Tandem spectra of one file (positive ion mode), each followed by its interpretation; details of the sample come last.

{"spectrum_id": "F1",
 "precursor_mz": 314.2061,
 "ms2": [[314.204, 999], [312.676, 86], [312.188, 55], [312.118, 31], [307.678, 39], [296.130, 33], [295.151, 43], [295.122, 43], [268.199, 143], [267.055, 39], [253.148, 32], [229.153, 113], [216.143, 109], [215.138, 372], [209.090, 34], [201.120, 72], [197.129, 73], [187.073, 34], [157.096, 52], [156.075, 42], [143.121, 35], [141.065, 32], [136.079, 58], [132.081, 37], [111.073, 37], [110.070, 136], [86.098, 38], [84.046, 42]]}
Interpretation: Tentative composition C15H28N3O4+. (p = 0.59). Elutes at 111 s.
Chance of each structure for C15H27N3O4 [M+H]+: Val-Pro-Val, CC(C)C(N)C(=O)N1CCCC1C(=O)NC(C(=O)O)C(C)C 12%; CC(C)CC1NC(=O)C(C(C)C)NC(=O)C(C(C)O)NC1=O (in silico) 5%; CC(C)CC(N)C(=O)NC(C)C(=O)C1CCCC1(N)C(=O)O 4%; not listed 79%
Peak formulas, by exact mass: m/z 314.204 C15H28N3O4+ (precursor); m/z 268.199 C14H26N3O2+ (CH2O2 lost); m/z 229.153 C11H21N2O3+ (C4H7NO lost); m/z 215.138 C10H19N2O3+ (C5H9NO lost); m/z 197.129 C10H17N2O2+; m/z 157.096 C7H13N2O2+; m/z 156.075 C6H10N3O2+; m/z 141.065 C6H9N2O2+; m/z 132.081 C9H10N+; m/z 110.070 C5H8N3+

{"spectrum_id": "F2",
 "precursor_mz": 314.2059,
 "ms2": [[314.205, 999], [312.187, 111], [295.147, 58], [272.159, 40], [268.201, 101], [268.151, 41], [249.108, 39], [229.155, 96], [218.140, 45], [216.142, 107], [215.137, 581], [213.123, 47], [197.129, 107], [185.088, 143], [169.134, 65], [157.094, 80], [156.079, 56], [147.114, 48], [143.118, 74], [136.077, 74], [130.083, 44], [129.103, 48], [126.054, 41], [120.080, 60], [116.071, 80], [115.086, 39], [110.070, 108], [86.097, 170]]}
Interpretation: Ion C15H28N3O4+, likely [M+H]+ of C15H27N3O4; structure open. (p = 0.89). Elutes at 112 s.
Peak formulas, by exact mass: m/z 314.205 C15H28N3O4+ (precursor); m/z 272.159 C12H22N3O4+ (C3H6 lost); m/z 268.201 C14H26N3O2+ (CH2O2 lost); m/z 268.151 C14H22NO4+ (CH6N2 lost); m/z 215.137 C10H19N2O3+ (C5H9NO lost); m/z 213.123 C10H17N2O3+; m/z 197.129 C10H17N2O2+; m/z 169.134 C9H17N2O+; m/z 156.079 C11H10N+; m/z 143.118 C7H15N2O+; m/z 129.103 C6H13N2O+; m/z 126.054 C6H8NO2+; m/z 120.080 C8H10N+; m/z 116.071 C5H10NO2+; m/z 115.086 C5H11N2O+; m/z 110.070 C5H8N3+; m/z 86.097 C5H12N+

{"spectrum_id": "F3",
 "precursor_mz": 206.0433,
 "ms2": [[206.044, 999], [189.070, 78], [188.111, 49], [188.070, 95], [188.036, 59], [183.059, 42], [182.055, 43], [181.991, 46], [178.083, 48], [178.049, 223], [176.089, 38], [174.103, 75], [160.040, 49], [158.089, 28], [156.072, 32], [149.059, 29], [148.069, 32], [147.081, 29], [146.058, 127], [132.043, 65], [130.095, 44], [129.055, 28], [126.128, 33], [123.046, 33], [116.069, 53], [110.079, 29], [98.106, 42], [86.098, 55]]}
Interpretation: Tentative composition C10H8NO4+. Elutes at 112 s.

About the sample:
Organism or sample type: Mus musculus
MS platform: maXis
Method: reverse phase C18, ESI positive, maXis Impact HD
Extract: ethanol-water (9:1)
Time: 5 months
Treatment: high-fat diet
Antibiotics: none
Strain: FVB
Health: FVB, NASH driven HCC, no IgA
Genotype: Iga knockout
Material: feces
Data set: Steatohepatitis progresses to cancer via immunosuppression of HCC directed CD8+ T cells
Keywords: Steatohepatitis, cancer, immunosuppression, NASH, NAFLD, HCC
